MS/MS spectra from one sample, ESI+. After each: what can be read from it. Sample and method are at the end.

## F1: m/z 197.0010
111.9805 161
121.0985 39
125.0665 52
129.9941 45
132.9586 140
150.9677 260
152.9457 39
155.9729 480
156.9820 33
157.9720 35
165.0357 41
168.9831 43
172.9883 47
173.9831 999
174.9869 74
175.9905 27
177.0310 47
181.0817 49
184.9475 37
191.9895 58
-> Likely inorganic or metal-containing ion. Estimated probability 0.80. RT = 1.8 min

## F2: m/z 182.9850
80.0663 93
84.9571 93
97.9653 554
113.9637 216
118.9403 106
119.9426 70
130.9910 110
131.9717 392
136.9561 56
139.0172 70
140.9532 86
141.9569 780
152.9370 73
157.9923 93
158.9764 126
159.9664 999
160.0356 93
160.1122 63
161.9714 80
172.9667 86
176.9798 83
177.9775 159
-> Likely inorganic or metal-containing ion. Estimated probability 0.80. RT = 2.1 min

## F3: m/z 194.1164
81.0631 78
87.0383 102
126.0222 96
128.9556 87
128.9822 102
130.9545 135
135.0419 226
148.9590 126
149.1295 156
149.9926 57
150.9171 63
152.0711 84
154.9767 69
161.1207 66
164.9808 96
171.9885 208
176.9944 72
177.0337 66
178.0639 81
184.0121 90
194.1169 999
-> Best ion formula, uncertain: C11H16NO2+. This scan alone may not settle the call. RT = 2.1 min

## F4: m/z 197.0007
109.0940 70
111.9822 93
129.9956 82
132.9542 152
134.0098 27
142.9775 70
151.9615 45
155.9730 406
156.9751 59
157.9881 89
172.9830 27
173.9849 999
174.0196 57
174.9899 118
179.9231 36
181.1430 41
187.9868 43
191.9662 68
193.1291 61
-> Likely inorganic or metal-containing ion. Estimated probability 0.80. RT = 1.9 min

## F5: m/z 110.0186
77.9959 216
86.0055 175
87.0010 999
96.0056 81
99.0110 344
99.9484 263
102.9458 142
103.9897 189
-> Probably not a sample metabolite as such: magnesium adduct ion, MgC2H7O2Na+. Estimated probability 0.81. RT = 1.9 min

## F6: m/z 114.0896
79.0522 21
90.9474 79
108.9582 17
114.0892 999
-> Likely inorganic or metal-containing ion. This scan alone may not settle the call. Estimated probability 0.78. RT = 2.0 min

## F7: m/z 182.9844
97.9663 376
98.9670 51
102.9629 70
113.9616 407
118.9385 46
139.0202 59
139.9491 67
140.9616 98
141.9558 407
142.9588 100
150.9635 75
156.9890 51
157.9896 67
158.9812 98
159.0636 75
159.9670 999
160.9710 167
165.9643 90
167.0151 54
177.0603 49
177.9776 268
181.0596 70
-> Likely inorganic or metal-containing ion. Estimated probability 0.80. RT = 2.0 min

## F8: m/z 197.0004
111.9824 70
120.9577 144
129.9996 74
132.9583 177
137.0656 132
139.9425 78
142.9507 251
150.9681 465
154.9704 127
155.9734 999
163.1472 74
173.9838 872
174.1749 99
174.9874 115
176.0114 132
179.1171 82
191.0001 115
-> Likely inorganic or metal-containing ion. Estimated probability 0.80. RT = 1.9 min

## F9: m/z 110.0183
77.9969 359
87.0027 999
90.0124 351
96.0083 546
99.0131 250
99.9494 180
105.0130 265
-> Probably not a sample metabolite as such: magnesium adduct ion, MgC2H7O2Na+. Estimated probability 0.81. RT = 1.9 min

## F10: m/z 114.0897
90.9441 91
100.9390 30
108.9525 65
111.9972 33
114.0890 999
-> Likely inorganic or metal-containing ion. This scan alone may not settle the call. Estimated probability 0.77. RT = 2.0 min

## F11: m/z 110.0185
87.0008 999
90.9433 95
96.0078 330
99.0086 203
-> Probably not a sample metabolite as such: magnesium adduct ion, MgC2H7O2Na+. This scan alone may not settle the call. Estimated probability 0.80. RT = 1.8 min

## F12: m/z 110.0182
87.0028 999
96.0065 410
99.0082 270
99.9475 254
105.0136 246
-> Probably not a sample metabolite as such: magnesium adduct ion, MgC2H7O2Na+. This scan alone may not settle the call. Estimated probability 0.80. RT = 2.1 min

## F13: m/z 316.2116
84.0771 36
85.1009 37 C6H13+
96.0863 30
97.0988 47
123.1140 32
144.9865 32
159.0622 75
160.0583 45
170.9713 37
174.9016 31
176.0897 152 C7H14NO4+
216.1221 384 C10H18NO4+
217.1210 67 C14H17O2+ loss of C2H13NO3
231.0963 45
243.1455 30
259.1937 32
263.2316 37
269.9895 39
274.0775 34
279.9776 35
283.0902 40
316.2128 999 C16H30NO5+ (precursor)
-> Ion C16H30NO5+, likely [M+H]+ of C16H29NO5; structure open. Estimated probability 0.75. RT = 2.2 min.
Chance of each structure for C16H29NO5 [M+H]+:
COC(=O)CCC(=O)OCCN1C(C)(C)CC(O)CC1(C)C 44%
C=C(CC(=O)OC)OOCCN1C(C)(C)CC(O)CC1(C)C 18%
not listed 38%

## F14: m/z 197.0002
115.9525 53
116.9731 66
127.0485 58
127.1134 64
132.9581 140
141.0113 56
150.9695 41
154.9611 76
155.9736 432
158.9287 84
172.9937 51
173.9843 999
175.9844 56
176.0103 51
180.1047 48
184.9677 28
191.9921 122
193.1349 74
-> Likely inorganic or metal-containing ion. Estimated probability 0.80. RT = 2.0 min

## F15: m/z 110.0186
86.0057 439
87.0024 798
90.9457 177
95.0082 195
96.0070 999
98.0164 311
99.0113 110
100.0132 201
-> Probably not a sample metabolite as such: magnesium adduct ion, MgC2H7O2Na+. This scan alone may not settle the call. Estimated probability 0.80. RT = 1.8 min

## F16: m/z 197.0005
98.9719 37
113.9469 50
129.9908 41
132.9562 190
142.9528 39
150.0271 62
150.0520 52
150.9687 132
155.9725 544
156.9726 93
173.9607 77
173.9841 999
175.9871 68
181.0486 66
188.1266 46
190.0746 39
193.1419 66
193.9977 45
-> Likely inorganic or metal-containing ion. Estimated probability 0.80. RT = 1.8 min

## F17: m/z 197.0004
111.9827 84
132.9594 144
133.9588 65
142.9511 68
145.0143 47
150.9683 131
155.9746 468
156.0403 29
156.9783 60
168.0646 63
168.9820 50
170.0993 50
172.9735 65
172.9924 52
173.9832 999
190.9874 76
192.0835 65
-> Likely inorganic or metal-containing ion. Estimated probability 0.80. RT = 1.9 min

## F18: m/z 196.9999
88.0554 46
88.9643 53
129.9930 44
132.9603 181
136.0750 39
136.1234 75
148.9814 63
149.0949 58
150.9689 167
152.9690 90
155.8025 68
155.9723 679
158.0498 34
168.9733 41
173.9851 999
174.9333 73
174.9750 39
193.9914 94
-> Likely inorganic or metal-containing ion. Estimated probability 0.80. RT = 2.0 min

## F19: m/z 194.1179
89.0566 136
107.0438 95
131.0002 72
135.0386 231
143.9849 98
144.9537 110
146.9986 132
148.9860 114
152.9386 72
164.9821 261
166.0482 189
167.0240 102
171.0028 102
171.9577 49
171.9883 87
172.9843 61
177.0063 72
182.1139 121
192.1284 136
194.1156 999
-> Best ion formula, uncertain: C11H16NO2+. This scan alone may not settle the call. Some main peaks are unassigned, so the spectrum may be mixed. RT = 2.1 min

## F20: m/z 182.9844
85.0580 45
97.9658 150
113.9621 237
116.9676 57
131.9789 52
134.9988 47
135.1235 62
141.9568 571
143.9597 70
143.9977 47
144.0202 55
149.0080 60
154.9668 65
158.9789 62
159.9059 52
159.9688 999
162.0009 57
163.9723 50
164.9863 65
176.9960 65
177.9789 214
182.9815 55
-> Likely inorganic or metal-containing ion. Estimated probability 0.80. RT = 1.9 min

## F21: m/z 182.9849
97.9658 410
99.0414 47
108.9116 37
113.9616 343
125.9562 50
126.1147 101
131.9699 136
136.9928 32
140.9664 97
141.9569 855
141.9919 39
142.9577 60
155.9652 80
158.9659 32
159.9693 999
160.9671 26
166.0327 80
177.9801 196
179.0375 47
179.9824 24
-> Likely inorganic or metal-containing ion. Estimated probability 0.80. RT = 2.0 min

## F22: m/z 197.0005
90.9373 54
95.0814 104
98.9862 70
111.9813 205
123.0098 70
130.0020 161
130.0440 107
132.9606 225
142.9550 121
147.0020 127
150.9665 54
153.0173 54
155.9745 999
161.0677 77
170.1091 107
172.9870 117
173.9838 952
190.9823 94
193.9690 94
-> Likely inorganic or metal-containing ion. Estimated probability 0.80. RT = 2.0 min

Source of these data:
Sample origin: Mus musculus
Mass spectrometer: maXis
Study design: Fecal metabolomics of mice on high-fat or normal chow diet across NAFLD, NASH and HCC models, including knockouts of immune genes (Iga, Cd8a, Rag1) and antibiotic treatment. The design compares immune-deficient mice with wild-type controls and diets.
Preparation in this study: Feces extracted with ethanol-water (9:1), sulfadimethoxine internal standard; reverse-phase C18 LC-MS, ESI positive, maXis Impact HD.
This injection: material: feces; method: reverse phase C18, ESI positive, maXis Impact HD; extract: ethanol-water (9:1); treatment: normal chow diet; health: NASH, no IgA; genotype: Iga knockout; strain: C57Bl/6; time: 6 months; antibiotics: none
Project: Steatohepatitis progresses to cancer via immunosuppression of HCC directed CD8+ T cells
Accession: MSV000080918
